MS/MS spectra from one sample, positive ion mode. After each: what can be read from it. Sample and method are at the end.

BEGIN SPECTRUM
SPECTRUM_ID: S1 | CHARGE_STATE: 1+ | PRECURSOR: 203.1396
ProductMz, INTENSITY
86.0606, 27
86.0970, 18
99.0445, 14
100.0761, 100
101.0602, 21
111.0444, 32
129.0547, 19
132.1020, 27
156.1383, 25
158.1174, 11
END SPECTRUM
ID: Neutral losses: CH3NO to 158.1174. Ranked ion formulas (unconfirmed): C9H19N2O3+ (87% of fragment height). Under C9H19N2O3+: main product ions: 158.1174 C8H16NO2+, 132.1020 C6H14NO2+, 129.0547 C6H9O3+, 111.0444 C6H7O2+, 101.0602 C5H9O2+, 100.0761 C5H10NO+, 99.0445 C5H7O2+, 86.0970 C5H12N+, 86.0606 C4H8NO+. Eluted at 40 s.

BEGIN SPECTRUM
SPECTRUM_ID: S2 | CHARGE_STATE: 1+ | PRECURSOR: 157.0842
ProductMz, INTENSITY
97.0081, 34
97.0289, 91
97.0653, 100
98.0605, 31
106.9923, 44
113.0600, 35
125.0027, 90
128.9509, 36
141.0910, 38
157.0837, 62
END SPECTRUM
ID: Tentative composition C6H14NaO3+. This spectrum alone may not be enough to confirm it. Some main peaks are unassigned, so the spectrum may be mixed. Eluted at 41 s.

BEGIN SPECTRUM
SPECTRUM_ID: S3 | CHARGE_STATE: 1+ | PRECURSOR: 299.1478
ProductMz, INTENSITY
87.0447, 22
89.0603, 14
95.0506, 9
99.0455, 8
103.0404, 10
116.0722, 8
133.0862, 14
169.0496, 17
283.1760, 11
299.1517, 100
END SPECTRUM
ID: Low-mass fragments fit 89.0603 C4H9O2+, 87.0447 C4H7O2+. Commonly read as 89.0603 (polyethylene glycol unit), though other structures fit. Eluted at 41 s.

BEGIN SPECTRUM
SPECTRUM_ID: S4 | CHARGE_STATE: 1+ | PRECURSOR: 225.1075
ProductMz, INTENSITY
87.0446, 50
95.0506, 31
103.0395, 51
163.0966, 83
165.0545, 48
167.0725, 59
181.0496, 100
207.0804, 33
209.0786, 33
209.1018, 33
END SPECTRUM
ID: Low-mass fragments fit 103.0395 C4H7O3+, 87.0446 C4H7O2+. Eluted at 41 s.

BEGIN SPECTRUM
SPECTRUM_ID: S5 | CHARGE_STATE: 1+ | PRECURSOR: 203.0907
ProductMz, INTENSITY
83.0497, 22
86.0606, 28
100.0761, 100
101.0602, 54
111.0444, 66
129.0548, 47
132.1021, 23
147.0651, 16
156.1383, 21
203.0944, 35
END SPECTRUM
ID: Low-mass fragments fit 129.0548 C6H9O3+, 111.0444 C6H7O2+, 101.0602 C5H9O2+, 100.0761 C5H10NO+, 86.0606 C4H8NO+, 83.0497 C5H7O+. Eluted at 42 s.

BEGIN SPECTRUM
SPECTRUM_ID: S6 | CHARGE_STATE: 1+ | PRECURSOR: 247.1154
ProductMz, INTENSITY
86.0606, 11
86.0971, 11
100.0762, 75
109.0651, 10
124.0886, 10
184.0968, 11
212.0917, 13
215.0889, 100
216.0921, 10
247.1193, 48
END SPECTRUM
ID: Neutral losses: CH4O to 215.0889. Low-mass fragments fit 109.0651 C7H9O+, 100.0762 C5H10NO+, 86.0971 C5H12N+, 86.0606 C4H8NO+. Eluted at 42 s.

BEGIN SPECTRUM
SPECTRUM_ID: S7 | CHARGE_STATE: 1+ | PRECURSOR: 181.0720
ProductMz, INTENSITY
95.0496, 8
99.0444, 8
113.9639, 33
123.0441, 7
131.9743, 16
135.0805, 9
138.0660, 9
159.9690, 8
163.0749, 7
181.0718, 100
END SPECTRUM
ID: Tentative composition C7H9N4O2+. Eluted at 43 s.

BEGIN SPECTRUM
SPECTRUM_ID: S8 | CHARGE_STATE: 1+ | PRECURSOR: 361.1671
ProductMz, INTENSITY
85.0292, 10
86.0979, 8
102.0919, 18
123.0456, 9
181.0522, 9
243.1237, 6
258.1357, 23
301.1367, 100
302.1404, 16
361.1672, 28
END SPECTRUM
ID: Low-mass fragments fit 102.0919 C5H12NO+. Eluted at 43 s.

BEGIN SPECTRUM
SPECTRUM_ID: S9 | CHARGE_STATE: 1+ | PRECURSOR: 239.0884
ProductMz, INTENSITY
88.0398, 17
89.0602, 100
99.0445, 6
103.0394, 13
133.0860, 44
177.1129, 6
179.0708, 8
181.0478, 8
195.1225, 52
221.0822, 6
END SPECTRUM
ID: Low-mass fragments fit 103.0394 C4H7O3+, 99.0445 C5H7O2+, 89.0602 C4H9O2+, 88.0398 C3H6NO2+. Commonly read as 89.0602 (polyethylene glycol unit), though other structures fit. Eluted at 43 s.

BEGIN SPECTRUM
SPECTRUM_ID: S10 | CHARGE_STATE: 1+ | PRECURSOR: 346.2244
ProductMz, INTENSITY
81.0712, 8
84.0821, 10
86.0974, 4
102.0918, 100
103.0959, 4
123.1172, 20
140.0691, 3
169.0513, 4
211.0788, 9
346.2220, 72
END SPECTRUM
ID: Low-mass fragments fit 123.1172 C9H15+, 102.0918 C5H12NO+. Eluted at 44 s.

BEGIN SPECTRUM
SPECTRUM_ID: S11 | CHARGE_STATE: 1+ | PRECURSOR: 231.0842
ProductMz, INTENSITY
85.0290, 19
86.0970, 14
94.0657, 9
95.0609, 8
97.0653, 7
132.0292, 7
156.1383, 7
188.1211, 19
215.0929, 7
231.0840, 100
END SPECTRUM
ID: Low-mass fragments fit 95.0609 C5H7N2+, 94.0657 C6H8N+. Eluted at 44 s.

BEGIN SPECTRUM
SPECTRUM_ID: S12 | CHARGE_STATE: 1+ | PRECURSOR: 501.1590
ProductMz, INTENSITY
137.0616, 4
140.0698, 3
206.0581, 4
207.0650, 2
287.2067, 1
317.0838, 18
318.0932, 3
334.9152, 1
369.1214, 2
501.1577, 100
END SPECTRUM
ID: [M+Na]+ of C20H30O13; a weak lead is COc1cc(OC)c(OC2OC(COC3OCC(O)(CO)C3O)C(O)C(O)C2O)c(OC)c1 or something close to it. Class: Organooxygen compounds. Eluted at 44 s.
Peak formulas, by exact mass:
- 501.1577 precursor
- 317.0838 C11H18NaO9+
- 207.0650 C11H11O4+
- 206.0581 C11H10O4+•

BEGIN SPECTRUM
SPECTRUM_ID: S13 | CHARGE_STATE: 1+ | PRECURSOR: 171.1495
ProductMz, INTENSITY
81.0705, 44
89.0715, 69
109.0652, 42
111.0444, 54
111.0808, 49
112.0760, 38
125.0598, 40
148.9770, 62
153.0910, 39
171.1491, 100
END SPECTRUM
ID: Composition C9H19N2O+; not identified further. This scan alone may not settle the call. Some main peaks are unassigned, so the spectrum may be mixed. Eluted at 45 s.

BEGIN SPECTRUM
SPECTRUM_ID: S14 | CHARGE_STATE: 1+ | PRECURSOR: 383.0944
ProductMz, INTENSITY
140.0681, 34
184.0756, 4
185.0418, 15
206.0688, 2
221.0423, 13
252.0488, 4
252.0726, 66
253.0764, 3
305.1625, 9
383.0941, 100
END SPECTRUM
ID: Tentative composition C15H20NaO10+. Eluted at 47 s.

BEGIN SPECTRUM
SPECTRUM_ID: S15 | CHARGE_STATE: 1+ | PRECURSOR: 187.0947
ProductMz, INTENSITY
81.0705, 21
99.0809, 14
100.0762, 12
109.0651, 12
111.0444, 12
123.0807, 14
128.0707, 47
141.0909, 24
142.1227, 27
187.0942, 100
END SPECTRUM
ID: Low-mass fragments fit 141.0909 C8H13O2+, 128.0707 C6H10NO2+, 111.0444 C6H7O2+. Eluted at 47 s.

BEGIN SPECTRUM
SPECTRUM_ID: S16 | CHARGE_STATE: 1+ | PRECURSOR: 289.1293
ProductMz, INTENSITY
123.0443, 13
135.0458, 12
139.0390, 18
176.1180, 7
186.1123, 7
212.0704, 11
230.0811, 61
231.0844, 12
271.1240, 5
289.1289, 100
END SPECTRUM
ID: Ion C14H17N4O3+, likely [M+H]+ of C14H16N4O3; structure open. Eluted at 47 s.
Peak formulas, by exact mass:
- 289.1289 precursor
- 230.0811 C13H12NO3+ loss of CH5N3
- 212.0704 C13H10NO2+ loss of CH7N3O
- 176.1180 C10H14N3+
- 139.0390 C7H7O3+
- 123.0443 C7H7O2+

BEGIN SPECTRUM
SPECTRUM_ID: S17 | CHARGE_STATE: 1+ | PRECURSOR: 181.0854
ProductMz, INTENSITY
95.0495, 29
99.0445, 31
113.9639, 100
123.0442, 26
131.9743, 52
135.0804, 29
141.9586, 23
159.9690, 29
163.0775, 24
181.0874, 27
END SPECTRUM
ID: Tentative composition C10H13O3+. Eluted at 48 s.

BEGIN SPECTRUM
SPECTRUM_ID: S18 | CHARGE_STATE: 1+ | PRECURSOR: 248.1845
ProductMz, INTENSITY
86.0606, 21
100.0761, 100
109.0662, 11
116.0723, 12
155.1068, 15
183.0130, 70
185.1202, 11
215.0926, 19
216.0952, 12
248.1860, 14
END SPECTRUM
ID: Tentative composition C12H26NO4+. This scan alone may not settle the call. Eluted at 48 s.

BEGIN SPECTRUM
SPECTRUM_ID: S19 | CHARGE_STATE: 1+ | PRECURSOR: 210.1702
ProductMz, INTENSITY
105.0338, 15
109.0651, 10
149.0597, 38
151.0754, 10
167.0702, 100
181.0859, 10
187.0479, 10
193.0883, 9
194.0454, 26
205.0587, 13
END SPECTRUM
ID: No confident match or formula. Eluted at 48 s.

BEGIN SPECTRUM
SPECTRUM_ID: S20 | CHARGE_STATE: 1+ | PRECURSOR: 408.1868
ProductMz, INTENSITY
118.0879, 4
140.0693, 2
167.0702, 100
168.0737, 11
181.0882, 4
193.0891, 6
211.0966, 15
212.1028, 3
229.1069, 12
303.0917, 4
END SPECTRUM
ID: [M+NH4]+ of C17H26O10; a weak lead is COc1cc(CC(O)CO)cc(OC)c1OC1OC(CO)C(O)C(O)C1O or something close to it. Eluted at 50 s.
Ranked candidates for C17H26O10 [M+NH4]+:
- COc1cc(CC(O)CO)cc(OC)c1OC1OC(CO)C(O)C(O)C1O, p=53%
- Todatriol glucoside, COc1cc(CC(O)COC2OC(CO)C(O)C(O)C2O)cc(O)c1OC, p=10%
- COc1cc(CC(O)COC2OC(CO)C(O)C(O)C2O)cc(OC)c1O, p=6%
- other, p=31%
Peak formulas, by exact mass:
- 229.1069 C11H17O5+
- 211.0966 C11H15O4+
- 167.0702 C9H11O3+

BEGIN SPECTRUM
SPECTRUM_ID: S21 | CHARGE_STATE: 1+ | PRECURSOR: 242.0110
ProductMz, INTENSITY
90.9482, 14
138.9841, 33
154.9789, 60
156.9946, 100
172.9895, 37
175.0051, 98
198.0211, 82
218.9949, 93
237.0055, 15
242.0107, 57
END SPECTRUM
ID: Likely iron adduct ion: FeC8H12NO4+. Eluted at 50 s.

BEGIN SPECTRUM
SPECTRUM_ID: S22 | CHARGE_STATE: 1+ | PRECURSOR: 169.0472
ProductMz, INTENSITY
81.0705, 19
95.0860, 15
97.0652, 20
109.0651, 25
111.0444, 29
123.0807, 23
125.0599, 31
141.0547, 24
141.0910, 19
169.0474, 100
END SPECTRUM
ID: Tentative composition C6H10NaO4+. This spectrum alone may not be enough to confirm it. Eluted at 51 s.

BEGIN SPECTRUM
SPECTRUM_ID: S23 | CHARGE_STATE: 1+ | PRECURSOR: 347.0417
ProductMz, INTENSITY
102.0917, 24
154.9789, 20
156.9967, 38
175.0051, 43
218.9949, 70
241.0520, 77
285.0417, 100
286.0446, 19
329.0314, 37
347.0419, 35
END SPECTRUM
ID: Reads as metal adduct ion. Eluted at 51 s.

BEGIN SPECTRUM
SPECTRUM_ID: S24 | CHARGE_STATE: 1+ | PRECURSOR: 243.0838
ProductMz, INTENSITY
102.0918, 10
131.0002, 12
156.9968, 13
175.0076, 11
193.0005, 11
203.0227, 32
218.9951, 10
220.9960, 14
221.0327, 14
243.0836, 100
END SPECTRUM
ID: Composition C9H16NaO6+; not identified further. This ion alone may not settle the call. Some main peaks are unassigned, so the spectrum may be mixed. Eluted at 51 s.

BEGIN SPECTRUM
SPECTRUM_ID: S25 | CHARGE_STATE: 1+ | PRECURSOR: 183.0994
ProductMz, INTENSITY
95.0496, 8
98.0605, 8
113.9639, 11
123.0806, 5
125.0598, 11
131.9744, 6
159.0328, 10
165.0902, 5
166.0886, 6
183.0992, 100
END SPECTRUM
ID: Neutral losses: H2O to 165.0902. Low-mass fragments fit 125.0598 C7H9O2+. Eluted at 53 s.

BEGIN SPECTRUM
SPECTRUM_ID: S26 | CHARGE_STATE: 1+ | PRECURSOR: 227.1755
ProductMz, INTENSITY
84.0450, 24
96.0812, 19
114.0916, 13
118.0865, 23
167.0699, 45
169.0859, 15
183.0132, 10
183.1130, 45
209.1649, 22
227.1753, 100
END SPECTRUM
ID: Composition C12H23N2O2+; not identified further. Eluted at 53 s.
Peak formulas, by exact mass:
- 227.1753 precursor
- 209.1649 C12H21N2O+ loss of H2O
- 183.1130 C9H15N2O2+ loss of C3H8
- 118.0865 C5H12NO2+
- 114.0916 C6H12NO+
- 96.0812 C6H10N+
- 84.0450 C4H6NO+

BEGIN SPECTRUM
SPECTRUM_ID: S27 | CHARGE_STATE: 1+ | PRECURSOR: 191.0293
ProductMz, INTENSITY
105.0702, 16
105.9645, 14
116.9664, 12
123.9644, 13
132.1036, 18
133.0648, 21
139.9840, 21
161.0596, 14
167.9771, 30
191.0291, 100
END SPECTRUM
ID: Likely calcium adduct ion: CaC5H13NO2S+. Eluted at 54 s.

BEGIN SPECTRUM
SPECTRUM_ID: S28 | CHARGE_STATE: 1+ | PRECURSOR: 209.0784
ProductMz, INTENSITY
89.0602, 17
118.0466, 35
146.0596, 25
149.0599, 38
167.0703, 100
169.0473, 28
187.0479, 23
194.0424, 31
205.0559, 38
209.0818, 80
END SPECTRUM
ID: Low-mass fragments fit 89.0602 C4H9O2+. Commonly read as 89.0602 (polyethylene glycol unit), though other structures fit. Eluted at 56 s.

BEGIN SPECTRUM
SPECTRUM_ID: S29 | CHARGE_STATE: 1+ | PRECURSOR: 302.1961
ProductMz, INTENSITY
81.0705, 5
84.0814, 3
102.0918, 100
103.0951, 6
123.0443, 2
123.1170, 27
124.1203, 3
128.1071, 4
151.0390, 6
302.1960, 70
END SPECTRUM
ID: Tentatively CC1(C)CC(OC(=O)CCC(=O)O)CC(C)(C)N1CCO (C15H27NO5, [M+H]+). Eluted at 57 s.
Ranked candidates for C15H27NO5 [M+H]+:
- CC1(C)CC(OC(=O)CCC(=O)O)CC(C)(C)N1CCO, p=66%
- CC1(C)CC(O)CC(C)(C)N1CCOC(=O)CCC(=O)O, p=5%
- CCON1C(C)(C)CC(OC(=O)CCC(=O)O)CC1(C)C, p=4%
- CC(O)N1C(C)(C)CC(OC(=O)CCC(=O)O)CC1(C)C, p=3%
- other, p=22%
Peak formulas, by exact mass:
- 302.1960 precursor
- 151.0390 C8H7O3+
- 123.1170 C9H15+
- 102.0918 C5H12NO+
- 81.0705 C6H9+

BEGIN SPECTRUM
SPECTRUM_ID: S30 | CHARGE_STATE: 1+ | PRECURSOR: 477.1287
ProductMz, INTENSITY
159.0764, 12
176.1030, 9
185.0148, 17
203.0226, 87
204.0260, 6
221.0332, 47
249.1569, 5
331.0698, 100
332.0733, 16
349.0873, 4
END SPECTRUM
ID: Reads as metal adduct ion. This scan alone may not settle the call. Eluted at 58 s.

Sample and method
Source given for the study: environmental samples
Instrument: Q Exactive
Preparation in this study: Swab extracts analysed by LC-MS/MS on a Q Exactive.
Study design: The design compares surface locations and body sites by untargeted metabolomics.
This injection: material: car surface swab; area: top
Title: MS Human habitat Group 3
Keywords: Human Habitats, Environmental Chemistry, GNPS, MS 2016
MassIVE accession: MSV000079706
